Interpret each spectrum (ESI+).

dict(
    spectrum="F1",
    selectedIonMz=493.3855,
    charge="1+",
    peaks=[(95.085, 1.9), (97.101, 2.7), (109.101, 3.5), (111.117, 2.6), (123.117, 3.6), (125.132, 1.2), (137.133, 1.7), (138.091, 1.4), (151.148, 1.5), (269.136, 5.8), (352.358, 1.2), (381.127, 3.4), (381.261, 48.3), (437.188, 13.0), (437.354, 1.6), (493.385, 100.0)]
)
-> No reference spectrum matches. No formula scored well. Fragments with one fitting formula: 123.117 C9H15+, 111.117 C8H15+, 109.101 C8H13+, 97.101 C7H13+. tR 3213 s.

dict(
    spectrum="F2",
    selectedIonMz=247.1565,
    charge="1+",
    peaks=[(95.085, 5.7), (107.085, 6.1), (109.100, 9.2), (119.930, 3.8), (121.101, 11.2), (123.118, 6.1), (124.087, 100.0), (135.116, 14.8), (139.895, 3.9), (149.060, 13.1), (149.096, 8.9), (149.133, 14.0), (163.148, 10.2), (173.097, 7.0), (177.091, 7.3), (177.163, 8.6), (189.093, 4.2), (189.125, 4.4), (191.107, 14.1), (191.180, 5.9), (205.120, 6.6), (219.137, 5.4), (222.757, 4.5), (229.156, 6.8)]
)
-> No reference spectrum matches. No formula scored well. Fragments with one fitting formula: 124.087 C6H10N3+, 95.085 C7H11+. tR 3218 s.

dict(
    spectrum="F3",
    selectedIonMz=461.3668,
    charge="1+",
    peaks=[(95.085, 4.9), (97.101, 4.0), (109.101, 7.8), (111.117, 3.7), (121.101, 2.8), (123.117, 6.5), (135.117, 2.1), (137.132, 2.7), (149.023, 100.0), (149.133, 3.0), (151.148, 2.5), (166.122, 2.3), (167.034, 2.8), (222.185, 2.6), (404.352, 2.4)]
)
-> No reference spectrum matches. No formula scored well. Fragments with one fitting formula: 123.117 C9H15+, 109.101 C8H13+. tR 3223 s.

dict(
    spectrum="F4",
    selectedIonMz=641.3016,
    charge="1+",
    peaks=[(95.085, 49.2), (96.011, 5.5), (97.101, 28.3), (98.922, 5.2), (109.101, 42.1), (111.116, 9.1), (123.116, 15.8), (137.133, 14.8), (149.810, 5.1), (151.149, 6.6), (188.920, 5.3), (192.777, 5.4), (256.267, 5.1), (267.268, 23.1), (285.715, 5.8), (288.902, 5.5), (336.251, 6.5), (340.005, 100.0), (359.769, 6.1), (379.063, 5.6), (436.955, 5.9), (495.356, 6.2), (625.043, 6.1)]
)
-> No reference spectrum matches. No formula scored well. Fragments with one fitting formula: 137.133 C10H17+, 123.116 C9H15+, 111.116 C8H15+, 109.101 C8H13+, 97.101 C7H13+, 95.085 C7H11+. tR 3225 s.

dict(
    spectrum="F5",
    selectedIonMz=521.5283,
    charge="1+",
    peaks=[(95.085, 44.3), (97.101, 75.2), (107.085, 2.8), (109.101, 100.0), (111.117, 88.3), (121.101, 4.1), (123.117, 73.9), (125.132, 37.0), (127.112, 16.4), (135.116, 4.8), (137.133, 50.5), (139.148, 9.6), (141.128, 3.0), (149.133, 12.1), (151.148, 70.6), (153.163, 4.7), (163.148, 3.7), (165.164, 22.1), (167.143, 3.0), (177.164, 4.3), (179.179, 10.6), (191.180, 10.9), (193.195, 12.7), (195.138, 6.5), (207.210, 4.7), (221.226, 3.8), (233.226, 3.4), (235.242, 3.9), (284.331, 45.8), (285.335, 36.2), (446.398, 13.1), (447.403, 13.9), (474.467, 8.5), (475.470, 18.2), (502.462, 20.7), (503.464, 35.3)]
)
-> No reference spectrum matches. No formula scored well. Fragments with one fitting formula: 165.164 C12H21+, 151.148 C11H19+, 149.133 C11H17+, 139.148 C10H19+, 137.133 C10H17+, 127.112 C8H15O+, 125.132 C9H17+, 123.117 C9H15+, 111.117 C8H15+, 109.101 C8H13+, 97.101 C7H13+, 95.085 C7H11+. tR 3244 s.

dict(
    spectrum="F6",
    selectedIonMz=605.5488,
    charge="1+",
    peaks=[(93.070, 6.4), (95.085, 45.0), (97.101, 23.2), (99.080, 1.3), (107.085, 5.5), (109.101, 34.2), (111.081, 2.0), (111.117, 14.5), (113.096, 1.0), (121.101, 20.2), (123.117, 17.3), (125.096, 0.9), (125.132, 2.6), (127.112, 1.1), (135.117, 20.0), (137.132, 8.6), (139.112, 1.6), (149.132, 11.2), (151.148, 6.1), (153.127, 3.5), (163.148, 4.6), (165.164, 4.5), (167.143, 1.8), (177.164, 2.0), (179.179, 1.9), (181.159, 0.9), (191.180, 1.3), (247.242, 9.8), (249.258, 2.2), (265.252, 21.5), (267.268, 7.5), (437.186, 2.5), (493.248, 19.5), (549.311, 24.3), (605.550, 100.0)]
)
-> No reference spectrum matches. No formula scored well. Fragments with one fitting formula: 165.164 C12H21+, 163.148 C12H19+, 153.127 C10H17O+, 151.148 C11H19+, 149.132 C11H17+, 137.132 C10H17+, 135.117 C10H15+, 125.132 C9H17+, 123.117 C9H15+, 121.101 C9H13+, 111.117 C8H15+, 109.101 C8H13+, 107.085 C8H11+, 97.101 C7H13+, 95.085 C7H11+, 93.070 C7H9+. tR 3249 s.

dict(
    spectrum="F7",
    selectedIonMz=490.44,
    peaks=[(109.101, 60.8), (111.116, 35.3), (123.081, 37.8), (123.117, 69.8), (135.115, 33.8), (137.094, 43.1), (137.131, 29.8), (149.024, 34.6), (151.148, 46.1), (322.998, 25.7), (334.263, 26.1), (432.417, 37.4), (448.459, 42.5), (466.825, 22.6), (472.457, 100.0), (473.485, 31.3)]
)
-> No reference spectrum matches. No formula scored well. Fragments with one fitting formula: 151.148 C11H19+, 123.117 C9H15+, 123.081 C8H11O+, 111.116 C8H15+, 109.101 C8H13+. tR 3250 s.

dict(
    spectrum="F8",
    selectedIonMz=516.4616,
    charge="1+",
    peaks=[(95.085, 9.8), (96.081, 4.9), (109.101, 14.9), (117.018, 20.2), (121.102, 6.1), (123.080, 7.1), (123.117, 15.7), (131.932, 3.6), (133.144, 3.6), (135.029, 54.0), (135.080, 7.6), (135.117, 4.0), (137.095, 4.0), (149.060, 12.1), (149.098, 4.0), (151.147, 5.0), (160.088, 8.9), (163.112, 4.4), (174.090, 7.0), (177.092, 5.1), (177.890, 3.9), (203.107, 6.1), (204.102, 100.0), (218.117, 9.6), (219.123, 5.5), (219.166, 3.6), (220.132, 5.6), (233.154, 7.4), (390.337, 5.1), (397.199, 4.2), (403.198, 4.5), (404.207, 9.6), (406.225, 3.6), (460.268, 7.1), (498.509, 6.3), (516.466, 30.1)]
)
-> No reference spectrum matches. No formula scored well. Fragments with one fitting formula: 123.117 C9H15+, 109.101 C8H13+, 95.085 C7H11+. tR 3253 s.

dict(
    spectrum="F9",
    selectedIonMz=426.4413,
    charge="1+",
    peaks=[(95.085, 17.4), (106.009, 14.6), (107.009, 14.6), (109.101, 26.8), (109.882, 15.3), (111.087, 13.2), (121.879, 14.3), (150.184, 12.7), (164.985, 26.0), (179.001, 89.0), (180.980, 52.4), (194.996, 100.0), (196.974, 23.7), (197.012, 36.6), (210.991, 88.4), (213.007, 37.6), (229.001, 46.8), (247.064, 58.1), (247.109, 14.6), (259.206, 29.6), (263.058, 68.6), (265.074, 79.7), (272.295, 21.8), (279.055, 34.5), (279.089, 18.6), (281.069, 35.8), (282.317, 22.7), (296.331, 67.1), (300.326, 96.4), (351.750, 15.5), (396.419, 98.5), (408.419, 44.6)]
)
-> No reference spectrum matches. No formula scored well. Fragments with one fitting formula: 109.101 C8H13+, 95.085 C7H11+. tR 3257 s.

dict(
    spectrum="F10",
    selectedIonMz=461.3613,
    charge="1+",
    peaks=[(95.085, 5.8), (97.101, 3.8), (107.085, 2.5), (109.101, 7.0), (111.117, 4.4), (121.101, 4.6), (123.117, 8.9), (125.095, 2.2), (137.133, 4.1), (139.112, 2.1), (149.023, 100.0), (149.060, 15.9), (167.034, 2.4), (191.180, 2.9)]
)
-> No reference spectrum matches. No formula scored well. Fragments with one fitting formula: 123.117 C9H15+, 109.101 C8H13+, 95.085 C7H11+. tR 3279 s.

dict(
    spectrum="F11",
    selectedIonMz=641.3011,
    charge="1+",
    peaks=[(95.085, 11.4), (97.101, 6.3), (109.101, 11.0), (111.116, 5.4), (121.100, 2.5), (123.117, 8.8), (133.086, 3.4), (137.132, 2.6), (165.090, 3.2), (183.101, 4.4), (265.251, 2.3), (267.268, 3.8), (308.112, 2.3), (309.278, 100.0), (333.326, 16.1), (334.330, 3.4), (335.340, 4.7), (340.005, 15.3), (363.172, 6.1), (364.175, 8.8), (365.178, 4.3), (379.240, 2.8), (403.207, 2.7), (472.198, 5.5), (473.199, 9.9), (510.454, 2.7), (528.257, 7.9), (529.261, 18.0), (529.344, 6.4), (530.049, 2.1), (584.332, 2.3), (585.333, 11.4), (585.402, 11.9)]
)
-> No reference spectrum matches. No formula scored well. Fragments with one fitting formula: 123.117 C9H15+, 111.116 C8H15+, 109.101 C8H13+, 97.101 C7H13+, 95.085 C7H11+. tR 3292 s.

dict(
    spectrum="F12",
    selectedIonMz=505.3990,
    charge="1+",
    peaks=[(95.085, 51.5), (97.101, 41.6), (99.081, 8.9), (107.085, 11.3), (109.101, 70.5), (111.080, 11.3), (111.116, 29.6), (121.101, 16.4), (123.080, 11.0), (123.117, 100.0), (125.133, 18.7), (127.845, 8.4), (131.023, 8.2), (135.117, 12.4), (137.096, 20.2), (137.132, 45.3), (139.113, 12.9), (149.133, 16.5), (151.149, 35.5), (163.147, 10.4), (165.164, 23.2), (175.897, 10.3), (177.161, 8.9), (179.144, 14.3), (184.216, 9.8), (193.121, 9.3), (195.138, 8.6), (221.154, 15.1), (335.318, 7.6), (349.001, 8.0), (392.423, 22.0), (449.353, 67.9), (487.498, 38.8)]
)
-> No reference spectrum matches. No formula scored well. Fragments with one fitting formula: 165.164 C12H21+, 151.149 C11H19+, 137.132 C10H17+, 135.117 C10H15+, 125.133 C9H17+, 123.117 C9H15+, 121.101 C9H13+, 111.116 C8H15+, 109.101 C8H13+, 107.085 C8H11+, 99.081 C6H11O+, 97.101 C7H13+, 95.085 C7H11+. tR 3294 s.

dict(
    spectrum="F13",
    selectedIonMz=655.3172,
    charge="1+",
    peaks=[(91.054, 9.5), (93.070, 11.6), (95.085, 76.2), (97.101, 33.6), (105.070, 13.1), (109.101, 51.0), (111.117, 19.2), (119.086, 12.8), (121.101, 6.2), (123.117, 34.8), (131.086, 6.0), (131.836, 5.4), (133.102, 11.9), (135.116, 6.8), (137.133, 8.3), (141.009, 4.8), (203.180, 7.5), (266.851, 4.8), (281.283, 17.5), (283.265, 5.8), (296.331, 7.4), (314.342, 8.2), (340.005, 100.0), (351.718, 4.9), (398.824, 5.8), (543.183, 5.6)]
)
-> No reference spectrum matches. No formula scored well. Fragments with one fitting formula: 137.133 C10H17+, 135.116 C10H15+, 133.102 C10H13+, 131.086 C10H11+, 123.117 C9H15+, 121.101 C9H13+, 119.086 C9H11+, 111.117 C8H15+, 109.101 C8H13+, 105.070 C8H9+, 97.101 C7H13+, 95.085 C7H11+, 93.070 C7H9+, 91.054 C7H7+. tR 3304 s.

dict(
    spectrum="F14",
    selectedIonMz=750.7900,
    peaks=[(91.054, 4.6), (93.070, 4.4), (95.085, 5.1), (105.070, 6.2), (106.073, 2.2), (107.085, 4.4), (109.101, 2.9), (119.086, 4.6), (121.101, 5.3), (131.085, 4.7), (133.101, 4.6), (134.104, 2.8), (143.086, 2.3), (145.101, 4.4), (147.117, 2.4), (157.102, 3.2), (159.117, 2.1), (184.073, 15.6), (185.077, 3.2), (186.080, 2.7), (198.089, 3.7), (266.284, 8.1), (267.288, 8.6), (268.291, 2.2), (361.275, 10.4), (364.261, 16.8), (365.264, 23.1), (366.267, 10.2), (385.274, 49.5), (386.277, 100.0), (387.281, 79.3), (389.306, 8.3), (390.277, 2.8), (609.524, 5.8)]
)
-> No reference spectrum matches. No formula scored well. Fragments with one fitting formula: 121.101 C9H13+, 105.070 C8H9+, 95.085 C7H11+. tR 3308 s.

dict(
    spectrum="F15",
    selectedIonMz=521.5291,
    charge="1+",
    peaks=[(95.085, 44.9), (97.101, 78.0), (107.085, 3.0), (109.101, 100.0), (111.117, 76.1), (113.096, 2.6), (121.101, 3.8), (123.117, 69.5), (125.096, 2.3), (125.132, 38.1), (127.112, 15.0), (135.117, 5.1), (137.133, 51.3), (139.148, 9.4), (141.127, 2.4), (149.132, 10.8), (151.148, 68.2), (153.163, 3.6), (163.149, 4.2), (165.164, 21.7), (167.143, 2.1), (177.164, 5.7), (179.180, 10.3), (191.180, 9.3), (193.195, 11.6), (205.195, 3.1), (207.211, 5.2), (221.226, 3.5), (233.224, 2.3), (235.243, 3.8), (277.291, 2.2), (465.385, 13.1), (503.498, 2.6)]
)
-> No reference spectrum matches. No formula scored well. Fragments with one fitting formula: 165.164 C12H21+, 151.148 C11H19+, 149.132 C11H17+, 139.148 C10H19+, 137.133 C10H17+, 135.117 C10H15+, 127.112 C8H15O+, 125.132 C9H17+, 123.117 C9H15+, 111.117 C8H15+, 109.101 C8H13+, 97.101 C7H13+, 95.085 C7H11+. tR 3317 s.

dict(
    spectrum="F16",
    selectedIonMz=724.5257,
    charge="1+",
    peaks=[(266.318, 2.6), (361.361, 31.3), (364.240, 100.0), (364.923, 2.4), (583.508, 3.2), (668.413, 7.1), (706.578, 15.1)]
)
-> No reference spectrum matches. No formula scored well. tR 3321 s.

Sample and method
Source: Homo sapiens
Instrument: LTQ Orbitrap Velos
Study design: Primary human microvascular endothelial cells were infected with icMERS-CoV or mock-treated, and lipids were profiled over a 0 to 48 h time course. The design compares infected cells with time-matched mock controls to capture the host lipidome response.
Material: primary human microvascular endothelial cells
Extract: MPLEx chloroform phase (lipids)
Treatment: icMERS-CoV infection
Method: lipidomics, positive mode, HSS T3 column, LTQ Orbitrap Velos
Time: 48 h
Title: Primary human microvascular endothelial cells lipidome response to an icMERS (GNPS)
